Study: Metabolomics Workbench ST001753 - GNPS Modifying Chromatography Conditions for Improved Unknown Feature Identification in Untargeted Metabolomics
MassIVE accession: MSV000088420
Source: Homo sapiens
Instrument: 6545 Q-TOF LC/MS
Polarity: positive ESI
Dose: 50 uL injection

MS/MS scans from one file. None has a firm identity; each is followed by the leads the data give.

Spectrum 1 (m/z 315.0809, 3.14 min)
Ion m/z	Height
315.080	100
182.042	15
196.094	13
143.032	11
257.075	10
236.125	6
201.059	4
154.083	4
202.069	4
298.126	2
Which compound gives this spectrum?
[M+Na]+ of C10H16N2O8; best candidate, uncertain: EDTA, O=C(O)CN(CCN(CC(=O)O)CC(=O)O)CC(=O)O. (p = 0.65).
Peaks:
- 315.080 C10H16N2NaO8+ (precursor)
- 257.075 C8H14N2NaO6+ (C2H2O2 lost)
- 202.069 C6H13NNaO5+
- 201.059 C5H13O8+
- 196.094 C8H15NNaO3+
- 182.042 C6H9NNaO4+
- 154.083 C6H13NNaO2+
- 143.032 C4H8NaO4+
Candidates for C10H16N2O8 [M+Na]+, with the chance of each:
- EDTA, O=C(O)CN(CCN(CC(=O)O)CC(=O)O)CC(=O)O: 0.65
- C=C(OO)N(CCN(CC(=O)O)CC(=O)O)C(=C)OO: 0.04
- C=COON(CCN(CC(=O)O)CC(=O)O)OOC=C: 0.04
- CC(=O)ON(CCN(CC(=O)O)CC(=O)O)CC(=O)O: 0.04
- other: 0.23

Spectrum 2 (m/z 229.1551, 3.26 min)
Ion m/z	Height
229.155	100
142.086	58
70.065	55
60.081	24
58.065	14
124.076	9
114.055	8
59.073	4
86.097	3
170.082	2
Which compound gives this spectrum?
[M]+ of C11H21N2O3; best candidate, uncertain: Tmap, CC(C(=O)N1CCCC1C(=O)[O-])[N+](C)(C)C. Likely class: Carboxylic acids and derivatives. (p = 0.69).
Peaks:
- 229.155 C11H21N2O3+ (precursor)
- 170.082 C8H12NO3+ (C3H9N lost)
- 142.086 C7H12NO2+ (C4H9NO lost)
- 124.076 C7H10NO+
- 114.055 C5H8NO2+
- 86.097 C5H12N+
- 70.065 C4H8N+
- 60.081 C3H10N+
- 58.065 C3H8N+
Candidates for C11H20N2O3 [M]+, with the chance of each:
- Tmap, CC(C(=O)N1CCCC1C(=O)[O-])[N+](C)(C)C: 0.69
- other: 0.31

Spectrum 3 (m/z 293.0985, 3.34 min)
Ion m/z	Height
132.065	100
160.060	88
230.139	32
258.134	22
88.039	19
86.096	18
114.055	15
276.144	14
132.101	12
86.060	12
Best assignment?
[M+H]+ of C10H16N2O8, probably EDTA, O=C(O)CN(CCN(CC(=O)O)CC(=O)O)CC(=O)O. Likely class: Carboxylic acids and derivatives. (p = 0.85).
Peaks:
- 160.060 C6H10NO4+ (*CCN(CC(=O)O)CC(=O)O)
- 132.101 C6H14NO2+
- 132.065 C5H10NO3+
- 114.055 C5H8NO2+
- 88.039 C3H6NO2+
- 86.096 C5H12N+
- 86.060 C4H8NO+
Candidates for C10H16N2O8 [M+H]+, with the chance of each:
- EDTA, O=C(O)CN(CCN(CC(=O)O)CC(=O)O)CC(=O)O: 0.85
- other: 0.15

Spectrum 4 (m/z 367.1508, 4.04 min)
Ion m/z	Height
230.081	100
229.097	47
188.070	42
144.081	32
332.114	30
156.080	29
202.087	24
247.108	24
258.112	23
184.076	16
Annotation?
[M+H]+ of C17H22N2O7; probably 1-beta-D-Glucopyranosyl-L-tryptophan, NC(Cc1cn(C2OC(CO)C(O)C(O)C2O)c2ccccc12)C(=O)O or a near isomer. (p = 0.75).
Peaks:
- 258.112 C15H16NO3+
- 247.108 C13H15N2O3+
- 230.081 C13H12NO3+
- 229.097 C13H13N2O2+
- 202.087 C12H12NO2+
- 188.070 C11H10NO2+
- 184.076 C12H10NO+
- 156.080 C11H10N+
- 144.081 C10H10N+
Candidates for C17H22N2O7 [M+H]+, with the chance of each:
- Tryptophan 2-C-mannoside, NC(Cc1c(C2OC(CO)C(O)C(O)C2O)[nH]c2ccccc12)C(=O)O: 0.30
- O=C(O)C1Cc2c([nH]c3ccccc23)C(C(O)C(O)C(O)C(O)CO)N1: 0.12
- 1-beta-D-Glucopyranosyl-L-tryptophan, NC(Cc1cn(C2OC(CO)C(O)C(O)C2O)c2ccccc12)C(=O)O: 0.10
- other: 0.48

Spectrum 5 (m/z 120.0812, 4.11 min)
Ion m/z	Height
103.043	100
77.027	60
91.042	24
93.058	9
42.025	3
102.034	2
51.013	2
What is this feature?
Composition C8H10N+; not identified further. This scan alone may not settle the call.

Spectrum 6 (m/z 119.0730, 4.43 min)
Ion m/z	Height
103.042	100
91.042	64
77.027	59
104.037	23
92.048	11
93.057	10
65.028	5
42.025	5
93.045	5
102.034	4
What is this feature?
Neutral losses: C2H4 to 91.042, C3H6 to 77.027.

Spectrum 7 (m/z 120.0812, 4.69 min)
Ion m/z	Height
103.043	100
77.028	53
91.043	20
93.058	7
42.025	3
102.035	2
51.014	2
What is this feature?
Tentative composition C8H10N+. This scan alone may not settle the call.

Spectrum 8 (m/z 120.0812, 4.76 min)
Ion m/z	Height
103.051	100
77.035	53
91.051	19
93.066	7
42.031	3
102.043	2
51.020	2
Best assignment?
Tentative composition C8H10N+. The call may need more than this one scan.

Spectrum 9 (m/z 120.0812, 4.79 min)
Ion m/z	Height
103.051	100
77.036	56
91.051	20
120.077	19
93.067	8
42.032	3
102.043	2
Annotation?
Tentative composition C8H10N+. The call may need more than this one scan.

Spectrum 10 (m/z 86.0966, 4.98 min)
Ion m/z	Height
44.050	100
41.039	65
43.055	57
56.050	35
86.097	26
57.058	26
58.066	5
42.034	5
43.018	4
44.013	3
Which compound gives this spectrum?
C5H12N+; most likely C5H11N as [M+H]+. No structure assigned. (p = 0.87).
Peaks:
- 86.097 C5H12N+ (precursor)
- 56.050 C3H6N+ (C2H6 lost)
- 44.050 C2H6N+ (C3H6 lost)
- 43.055 C3H7+ (C2H5N lost)
- 42.034 C2H4N+ (C3H8 lost)
- 41.039 C3H5+ (C2H7N lost)
Candidates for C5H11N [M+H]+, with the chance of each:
- 1-propylaziridine, CCCN1CC1: 0.05
- 3-methylbutan-1-imine, CC(C)CC=N: 0.05
- pentan-2-imine, CCCC(C)=N: 0.04
- other: 0.86

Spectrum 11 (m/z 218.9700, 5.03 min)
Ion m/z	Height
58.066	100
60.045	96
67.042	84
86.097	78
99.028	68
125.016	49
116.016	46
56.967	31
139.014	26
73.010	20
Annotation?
Neutral losses: SO3 to 139.014. Fragments with one fitting formula: 139.014 C5H3N2O3+.

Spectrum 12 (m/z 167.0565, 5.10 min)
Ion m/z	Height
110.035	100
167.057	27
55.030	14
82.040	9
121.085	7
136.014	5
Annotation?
[M+H]+ of C6H6N4O2; best candidate, uncertain: 1-Methylxanthine, Cn1c(=O)[nH]c2nc[nH]c2c1=O. (p = 0.67).
Peaks:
- 167.057 C6H7N4O2+ (precursor)
- 110.035 C4H4N3O+ (C2H3NO lost)
- 82.040 C3H4N3+ (C3H3NO2 lost)
- 55.030 C2H3N2+
Candidates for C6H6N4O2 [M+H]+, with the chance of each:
- 1-Methylxanthine, Cn1c(=O)[nH]c2nc[nH]c2c1=O: 0.67
- other: 0.33

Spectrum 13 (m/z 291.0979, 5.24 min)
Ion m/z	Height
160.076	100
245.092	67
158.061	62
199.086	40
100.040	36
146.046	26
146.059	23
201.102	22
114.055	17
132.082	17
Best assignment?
C14H15N2O5+; most likely C14H14N2O5 as [M+H]+. No structure assigned. Likely class: Carboxylic acids and derivatives. (p = 0.90).
Peaks:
- 245.092 C13H13N2O3+ (CH2O2 lost)
- 201.102 C12H13N2O+ (C2H2O4 lost)
- 199.086 C12H11N2O+ (C2H4O4 lost)
- 160.076 C10H10NO+
- 158.061 C10H8NO+
- 114.055 C5H8NO2+
- 100.040 C4H6NO2+

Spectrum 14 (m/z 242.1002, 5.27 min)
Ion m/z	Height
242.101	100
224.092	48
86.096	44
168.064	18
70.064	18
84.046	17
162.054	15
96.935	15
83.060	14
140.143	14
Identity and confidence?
Tentative composition C9H17NNaO5+. The call may need more than this one scan.

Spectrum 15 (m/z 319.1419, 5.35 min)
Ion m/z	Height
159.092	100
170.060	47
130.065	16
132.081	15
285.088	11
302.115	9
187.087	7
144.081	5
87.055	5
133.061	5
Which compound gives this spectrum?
[M+H]+ of C15H18N4O4; probably Trp-Asn, NC(=O)CC(NC(=O)C(N)Cc1c[nH]c2ccccc12)C(=O)O or a near isomer. Likely class: Carboxylic acids and derivatives. (p = 0.78).
Peaks:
- 187.087 C11H11N2O+
- 170.060 C11H8NO+
- 159.092 C10H11N2+
- 144.081 C10H10N+
- 133.061 C4H9N2O3+
- 132.081 C9H10N+
- 130.065 C9H8N+
- 87.055 C3H7N2O+
Candidates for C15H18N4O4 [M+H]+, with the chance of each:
- Trp-Asn, NC(=O)CC(NC(=O)C(N)Cc1c[nH]c2ccccc12)C(=O)O: 0.78
- other: 0.22

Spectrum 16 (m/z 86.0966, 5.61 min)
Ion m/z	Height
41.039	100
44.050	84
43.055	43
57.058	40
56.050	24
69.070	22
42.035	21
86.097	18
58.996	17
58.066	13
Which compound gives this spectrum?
C5H12N+; most likely C5H11N as [M+H]+. No structure assigned. (p = 0.86).
Peaks:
- 86.097 C5H12N+ (precursor)
- 69.070 C5H9+ (NH3 lost)
- 58.066 C3H8N+ (C2H4 lost)
- 56.050 C3H6N+ (C2H6 lost)
- 44.050 C2H6N+ (C3H6 lost)
- 43.055 C3H7+ (C2H5N lost)
- 41.039 C3H5+ (C2H7N lost)
Candidates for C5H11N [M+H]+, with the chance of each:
- 1-propylaziridine, CCCN1CC1: 0.05
- 3-methylbutan-1-imine, CC(C)CC=N: 0.05
- pentan-2-imine, CCCC(C)=N: 0.04
- other: 0.86

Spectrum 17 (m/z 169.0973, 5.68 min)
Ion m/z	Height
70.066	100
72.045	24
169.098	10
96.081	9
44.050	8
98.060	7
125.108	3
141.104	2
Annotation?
[M+H]+ of C8H12N2O2; best candidate, uncertain: Cyclo(-Ala-Pro), CC1N=C(O)C2CCCN2C1=O. Likely class: Carboxylic acids and derivatives. (p = 0.67).
Peaks:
- 169.098 C8H13N2O2+ (precursor)
- 98.060 C5H8NO+ (C3H5NO lost)
- 96.081 C6H10N+ (C2H3NO2 lost)
- 72.045 C3H6NO+ (C5H7NO lost)
- 70.066 C4H8N+ (C4H5NO2 lost)
- 44.050 C2H6N+
Candidates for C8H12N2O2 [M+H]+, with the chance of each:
- Cyclo(-Ala-Pro), CC1N=C(O)C2CCCN2C1=O: 0.67
- other: 0.33

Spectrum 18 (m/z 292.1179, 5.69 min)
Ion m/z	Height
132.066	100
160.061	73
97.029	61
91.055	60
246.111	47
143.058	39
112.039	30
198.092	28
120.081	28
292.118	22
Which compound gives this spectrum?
Neutral losses: CH2O2 to 246.111. Fragments with one fitting formula: 160.061 C7H6N5+, 132.066 C5H10NO3+, 120.081 C8H10N+, 112.039 C5H6NO2+, 97.029 C5H5O2+.

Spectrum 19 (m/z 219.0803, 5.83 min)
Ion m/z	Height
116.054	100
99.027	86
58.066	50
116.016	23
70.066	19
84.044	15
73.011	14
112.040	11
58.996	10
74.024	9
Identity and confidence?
C8H15N2O3S+; most likely C8H14N2O3S as [M+H]+. No structure assigned. (p = 1.00).
Peaks:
- 116.016 C4H6NOS+
- 112.040 C5H6NO2+
- 99.027 C5H7S+
- 84.044 C4H6NO+
- 74.024 C2H4NO2+
- 73.011 C3H5S+
- 70.066 C4H8N+
- 58.996 C2H3S+
- 58.066 C3H8N+
Candidates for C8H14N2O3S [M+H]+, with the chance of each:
- CC1(C)NC(C(=O)NCC(=O)O)CS1 (in silico): 0.11
- CCC1NC(C(=O)NCC(=O)O)CS1 (in silico): 0.06
- C=CCSCC(N)C(=O)NCC(=O)O (in silico): 0.03
- other: 0.80

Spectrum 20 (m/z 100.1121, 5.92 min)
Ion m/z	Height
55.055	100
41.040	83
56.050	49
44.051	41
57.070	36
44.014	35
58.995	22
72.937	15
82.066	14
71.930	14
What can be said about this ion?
Neutral losses: C2H7N to 55.055, C3H9N to 41.040. Fragments with one fitting formula: 57.070 C4H9+, 55.055 C4H7+.

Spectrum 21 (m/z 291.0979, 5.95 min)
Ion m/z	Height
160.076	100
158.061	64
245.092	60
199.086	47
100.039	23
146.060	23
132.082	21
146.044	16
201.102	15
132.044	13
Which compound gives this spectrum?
C14H15N2O5+; most likely C14H14N2O5 as [M+H]+. No structure assigned. (p = 0.90).
Peaks:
- 245.092 C13H13N2O3+ (CH2O2 lost)
- 201.102 C12H13N2O+ (C2H2O4 lost)
- 199.086 C12H11N2O+ (C2H4O4 lost)
- 160.076 C10H10NO+
- 158.061 C10H8NO+
- 146.060 C9H8NO+
- 146.044 C5H8NO4+
- 132.044 C8H6NO+
- 100.039 C4H6NO2+

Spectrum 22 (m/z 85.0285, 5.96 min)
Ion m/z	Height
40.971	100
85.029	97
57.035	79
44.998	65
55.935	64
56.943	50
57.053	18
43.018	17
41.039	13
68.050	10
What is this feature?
Tentative composition C4H5O2+. The call may need more than this one scan.

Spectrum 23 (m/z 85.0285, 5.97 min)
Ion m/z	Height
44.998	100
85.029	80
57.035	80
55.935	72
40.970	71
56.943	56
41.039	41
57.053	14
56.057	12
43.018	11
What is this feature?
Neutral losses: CO to 57.035, C2H2O to 43.018, CO2 to 41.039. Fragments with one fitting formula: 43.018 C2H3O+, 41.039 C3H5+.

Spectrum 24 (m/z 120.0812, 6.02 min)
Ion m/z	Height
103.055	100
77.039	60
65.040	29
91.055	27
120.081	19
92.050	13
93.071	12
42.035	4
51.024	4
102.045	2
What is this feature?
Neutral losses: NH3 to 103.055, HCN to 93.071, C2H4 to 92.050. Fragments with one fitting formula: 103.055 C8H7+.

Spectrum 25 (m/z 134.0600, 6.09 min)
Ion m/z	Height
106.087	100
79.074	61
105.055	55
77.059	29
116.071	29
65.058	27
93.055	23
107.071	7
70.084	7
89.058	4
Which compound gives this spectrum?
Tentative composition C8H8NO+. Another ion of the same compound would help confirm this. Much of the strong signal is not assigned to this ion.

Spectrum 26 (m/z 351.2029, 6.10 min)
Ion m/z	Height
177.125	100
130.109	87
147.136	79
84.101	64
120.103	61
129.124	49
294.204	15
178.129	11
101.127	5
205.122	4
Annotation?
Tentatively glycylphenylalanyllysine, NCCCCC(NC(=O)C(Cc1ccccc1)NC(=O)CN)C(=O)O or a related isomer (C17H26N4O4, [M+H]+). This scan alone may not settle the call. (p = 0.56).
Peaks:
- 294.204 C15H26N4O2+•
- 177.125 C10H15N3+•
Candidates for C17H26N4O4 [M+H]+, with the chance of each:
- glycylphenylalanyllysine, NCCCCC(NC(=O)C(Cc1ccccc1)NC(=O)CN)C(=O)O: 0.56
- other: 0.44

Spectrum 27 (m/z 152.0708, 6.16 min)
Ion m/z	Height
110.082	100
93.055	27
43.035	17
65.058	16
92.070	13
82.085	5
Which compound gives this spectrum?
Composition C8H10NO2+; not identified further. Much of the strong signal is not assigned to this ion.

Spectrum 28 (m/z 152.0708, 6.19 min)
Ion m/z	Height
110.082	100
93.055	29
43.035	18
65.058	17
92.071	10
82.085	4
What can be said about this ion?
Composition C8H10NO2+; not identified further. Much of the strong signal is not assigned to this ion.

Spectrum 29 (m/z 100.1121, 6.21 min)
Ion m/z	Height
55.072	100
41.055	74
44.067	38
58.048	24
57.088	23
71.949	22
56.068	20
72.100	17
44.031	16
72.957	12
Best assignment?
Composition C6H14N+; not identified further. Much of the strong signal is not assigned to this ion.

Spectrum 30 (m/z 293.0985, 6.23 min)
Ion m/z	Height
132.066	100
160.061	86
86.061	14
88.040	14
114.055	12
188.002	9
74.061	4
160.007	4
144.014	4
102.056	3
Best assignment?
Tentative composition C10H17N2O8+. The call may need more than this one scan. (p = 0.66).
Peaks:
- 160.061 C6H10NO4+
- 132.066 C5H10NO3+
- 114.055 C5H8NO2+
- 88.040 C3H6NO2+
- 86.061 C4H8NO+
- 74.061 C3H8NO+
Candidates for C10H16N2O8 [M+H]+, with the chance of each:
- EDTA, O=C(O)CN(CCN(CC(=O)O)CC(=O)O)CC(=O)O: 0.48
- other: 0.52
